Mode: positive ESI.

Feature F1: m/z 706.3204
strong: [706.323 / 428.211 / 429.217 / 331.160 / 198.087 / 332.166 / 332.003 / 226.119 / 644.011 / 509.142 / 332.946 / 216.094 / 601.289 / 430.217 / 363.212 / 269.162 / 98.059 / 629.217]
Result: Candidate ion formulas, none certain: C39H48NO11+ 0.12. Retention 2.4 min.

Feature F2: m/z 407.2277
weak: [187.111 [C13H15O+] / 86.094 [C5H12N+] / 300.171 / 242.147 / 110.073 / 240.095 / 245.132 [C10H22NaO5+] / 130.065 [C9H8N+] / 199.176 / 229.158 [C16H21O+] / 227.176 / 343.067 / 403.203 / 294.177 / 290.141]
strong: [407.230 / 308.157 / 261.163]
Result: Ion C18H32N4NaO5+, likely [M+Na]+ of C18H32N4O5; structure open. Another ion of the same compound would help confirm this. Confidence 0.74. Retention 2.4 min.

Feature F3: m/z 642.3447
strong: [642.342 [precursor] / 472.241 / 226.120 / 473.242 / 373.181 / 217.115 / 207.120 / 115.090 / 243.135 / 355.154 [C10H23N6O8+] / 375.179 / 355.183 / 245.116 / 635.283 / 227.120 / 195.110 / 267.093 / 324.144]
Result: Ion C28H48N7O10+, likely [M+H]+ of C28H47N7O10; structure open. A better scan would help confirm this. Confidence 0.82. Retention 2.6 min.

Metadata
Species: Staphylococcus aureus
MS platform: maXis
Preparation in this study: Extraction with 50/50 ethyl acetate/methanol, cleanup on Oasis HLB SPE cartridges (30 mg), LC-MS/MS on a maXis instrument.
Clinical group: atopic dermatitis
Extract: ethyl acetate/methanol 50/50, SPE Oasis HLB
Material: bacterial isolate extract
Study: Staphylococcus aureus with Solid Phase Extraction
Tags: metabolomics, LC-MS
Accession: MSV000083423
